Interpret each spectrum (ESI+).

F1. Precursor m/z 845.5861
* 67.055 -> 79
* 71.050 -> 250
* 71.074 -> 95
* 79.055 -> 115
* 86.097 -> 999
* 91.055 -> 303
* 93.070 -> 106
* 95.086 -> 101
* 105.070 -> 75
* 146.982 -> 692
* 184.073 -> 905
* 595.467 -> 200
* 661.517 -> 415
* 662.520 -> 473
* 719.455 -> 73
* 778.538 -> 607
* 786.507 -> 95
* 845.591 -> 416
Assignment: By mass alone: 105.070 C8H9+, 95.086 C7H11+, 93.070 C7H9+, 91.055 C7H7+, 86.097 C5H12N+, 79.055 C6H7+, 71.050 C4H7O+, 67.055 C5H7+. Commonly read as 91.055 (benzyl or tropylium), though other structures fit. Formula: undetermined. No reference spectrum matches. It comes off at 12.7 min.

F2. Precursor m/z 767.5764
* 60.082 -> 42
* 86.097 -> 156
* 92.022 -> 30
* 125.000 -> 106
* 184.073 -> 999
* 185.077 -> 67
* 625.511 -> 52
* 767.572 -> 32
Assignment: Best ion formula, uncertain: C44H81NO7P+. What was isolated is the M+1 isotope of that ion. Confidence 0.81. It comes off at 13.6 min.

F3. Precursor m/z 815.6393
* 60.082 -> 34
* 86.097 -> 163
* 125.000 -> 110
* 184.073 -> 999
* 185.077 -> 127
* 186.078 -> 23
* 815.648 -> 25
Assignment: Best ion formula, uncertain: C47H89N2NaO5P+. This ion alone may not settle the call. Confidence 0.52. It comes off at 15.7 min.
Peaks:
m/z 86.097 C5H12N+
m/z 815.648 C47H89N2NaO5P+ precursor

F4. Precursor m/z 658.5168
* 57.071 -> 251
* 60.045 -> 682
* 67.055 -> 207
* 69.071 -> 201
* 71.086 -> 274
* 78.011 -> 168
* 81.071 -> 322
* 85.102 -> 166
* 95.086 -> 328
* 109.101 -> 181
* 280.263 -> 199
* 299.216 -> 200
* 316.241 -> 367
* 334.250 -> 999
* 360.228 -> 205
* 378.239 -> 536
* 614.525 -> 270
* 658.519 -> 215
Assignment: By mass alone: 109.101 C8H13+, 95.086 C7H11+, 85.102 C6H13+, 81.071 C6H9+, 71.086 C5H11+, 69.071 C5H9+. Formula: undetermined. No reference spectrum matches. It comes off at 16.4 min.

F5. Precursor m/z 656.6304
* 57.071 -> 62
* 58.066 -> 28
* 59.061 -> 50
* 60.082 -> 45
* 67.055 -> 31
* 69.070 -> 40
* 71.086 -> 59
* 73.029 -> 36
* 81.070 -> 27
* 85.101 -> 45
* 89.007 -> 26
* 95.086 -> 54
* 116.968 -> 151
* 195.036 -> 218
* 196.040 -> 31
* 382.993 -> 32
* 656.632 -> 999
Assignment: Best ion formula, uncertain: C42H83NNaO2+. This ion alone may not settle the call. It comes off at 17.1 min.

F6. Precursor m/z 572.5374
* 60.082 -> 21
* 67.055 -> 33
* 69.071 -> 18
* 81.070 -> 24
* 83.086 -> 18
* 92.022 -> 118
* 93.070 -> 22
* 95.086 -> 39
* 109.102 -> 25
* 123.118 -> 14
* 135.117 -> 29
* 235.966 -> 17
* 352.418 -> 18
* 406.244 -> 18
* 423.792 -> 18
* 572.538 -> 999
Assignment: Likely formula C36H71NO2 ([M+Na]+, ion C36H71NNaO2+). This ion alone may not settle the call. Confidence 0.72. It comes off at 17.7 min.
Peaks:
m/z 60.082 C3H10N+
m/z 67.055 C5H7+
m/z 69.071 C5H9+
m/z 81.070 C6H9+
m/z 83.086 C6H11+
m/z 93.070 C7H9+
m/z 95.086 C7H11+
m/z 109.102 C8H13+
m/z 123.118 C9H15+
m/z 135.117 C10H15+
m/z 572.538 C36H71NNaO2+ precursor

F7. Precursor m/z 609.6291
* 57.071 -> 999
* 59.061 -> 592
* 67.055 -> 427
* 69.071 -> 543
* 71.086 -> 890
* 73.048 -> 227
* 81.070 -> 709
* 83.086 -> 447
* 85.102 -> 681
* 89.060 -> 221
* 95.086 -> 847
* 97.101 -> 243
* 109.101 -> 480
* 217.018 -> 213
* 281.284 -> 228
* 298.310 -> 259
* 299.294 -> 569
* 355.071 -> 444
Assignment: By mass alone: 109.101 C8H13+, 97.101 C7H13+, 95.086 C7H11+, 89.060 C4H9O2+, 85.102 C6H13+, 83.086 C6H11+, 81.070 C6H9+, 71.086 C5H11+, 69.071 C5H9+, 67.055 C5H7+, 59.061 C2H7N2+. Commonly read as 89.060 (polyethylene glycol unit), though other structures fit. Formula: undetermined. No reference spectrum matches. It comes off at 17.9 min.

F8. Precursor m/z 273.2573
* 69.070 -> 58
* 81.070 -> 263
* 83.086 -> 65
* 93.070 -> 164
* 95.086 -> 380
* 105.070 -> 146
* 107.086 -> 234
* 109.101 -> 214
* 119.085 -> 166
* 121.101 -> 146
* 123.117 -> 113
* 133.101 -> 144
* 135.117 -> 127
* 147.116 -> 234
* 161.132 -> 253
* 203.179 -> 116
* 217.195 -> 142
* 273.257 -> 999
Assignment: Best ion formula, uncertain: C20H33+. Confidence 0.74. It comes off at 19.5 min.
Peaks:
m/z 69.070 C5H9+
m/z 81.070 C6H9+
m/z 83.086 C6H11+
m/z 93.070 C7H9+
m/z 95.086 C7H11+
m/z 105.070 C8H9+
m/z 107.086 C8H11+
m/z 109.101 C8H13+
m/z 119.085 C9H11+
m/z 121.101 C9H13+
m/z 123.117 C9H15+
m/z 133.101 C10H13+
m/z 135.117 C10H15+
m/z 147.116 C11H15+
m/z 203.179 C15H23+ (C5H10 lost)
m/z 217.195 C16H25+ (C4H8 lost)
m/z 273.257 C20H33+ precursor

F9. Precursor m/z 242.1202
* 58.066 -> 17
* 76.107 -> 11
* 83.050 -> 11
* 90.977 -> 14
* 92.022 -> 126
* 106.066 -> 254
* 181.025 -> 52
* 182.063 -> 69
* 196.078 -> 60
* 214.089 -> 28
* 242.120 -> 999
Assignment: Neutral losses: C2H4 to 214.089, C2H6O to 196.078. By mass alone: 106.066 C7H8N+, 58.066 C3H8N+. Formula: undetermined. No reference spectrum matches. It comes off at 20.2 min.

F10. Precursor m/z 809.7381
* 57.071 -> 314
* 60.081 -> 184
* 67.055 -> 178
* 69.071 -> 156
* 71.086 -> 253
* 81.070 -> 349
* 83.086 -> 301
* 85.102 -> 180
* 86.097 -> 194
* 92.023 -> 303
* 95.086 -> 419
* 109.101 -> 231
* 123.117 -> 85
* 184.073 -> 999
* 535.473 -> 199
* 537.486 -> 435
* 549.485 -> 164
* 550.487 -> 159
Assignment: By mass alone: 123.117 C9H15+, 109.101 C8H13+, 95.086 C7H11+, 86.097 C5H12N+, 85.102 C6H13+, 83.086 C6H11+, 81.070 C6H9+, 71.086 C5H11+, 69.071 C5H9+, 67.055 C5H7+, 60.081 C3H10N+. Formula: undetermined. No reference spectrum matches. It comes off at 20.4 min.

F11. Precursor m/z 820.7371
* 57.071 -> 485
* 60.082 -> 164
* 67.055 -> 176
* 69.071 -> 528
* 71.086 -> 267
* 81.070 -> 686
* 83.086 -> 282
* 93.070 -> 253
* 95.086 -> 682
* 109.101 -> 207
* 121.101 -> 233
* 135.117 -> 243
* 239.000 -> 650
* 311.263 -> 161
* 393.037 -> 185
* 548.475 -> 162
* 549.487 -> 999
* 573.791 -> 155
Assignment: Best ion formula, uncertain: C51H98NO6+. Confidence 0.74. It comes off at 20.9 min.
Peaks:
m/z 57.071 C4H9+
m/z 67.055 C5H7+
m/z 69.071 C5H9+
m/z 71.086 C5H11+
m/z 81.070 C6H9+
m/z 83.086 C6H11+
m/z 93.070 C7H9+
m/z 95.086 C7H11+
m/z 109.101 C8H13+
m/z 121.101 C9H13+
m/z 135.117 C10H15+

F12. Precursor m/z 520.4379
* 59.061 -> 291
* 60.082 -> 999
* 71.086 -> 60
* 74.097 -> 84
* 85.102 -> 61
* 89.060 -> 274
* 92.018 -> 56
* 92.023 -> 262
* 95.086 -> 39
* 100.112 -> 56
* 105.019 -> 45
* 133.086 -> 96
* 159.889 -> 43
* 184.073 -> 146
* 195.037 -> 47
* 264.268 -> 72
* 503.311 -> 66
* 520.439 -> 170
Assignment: By mass alone: 100.112 C6H14N+, 89.060 C4H9O2+, 85.102 C6H13+, 74.097 C4H12N+, 71.086 C5H11+. Commonly read as 89.060 (polyethylene glycol unit), though other structures fit. Formula: undetermined. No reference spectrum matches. It comes off at 21.0 min.

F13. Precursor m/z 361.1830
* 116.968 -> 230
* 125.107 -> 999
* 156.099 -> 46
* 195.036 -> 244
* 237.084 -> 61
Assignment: By mass alone: 125.107 C7H13N2+. Formula candidates: C13H25N6O6+, score 0.15. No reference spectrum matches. It comes off at 21.3 min.

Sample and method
Sample origin: Homo sapiens
Mass spectrometer: Q-Exactive MS
Study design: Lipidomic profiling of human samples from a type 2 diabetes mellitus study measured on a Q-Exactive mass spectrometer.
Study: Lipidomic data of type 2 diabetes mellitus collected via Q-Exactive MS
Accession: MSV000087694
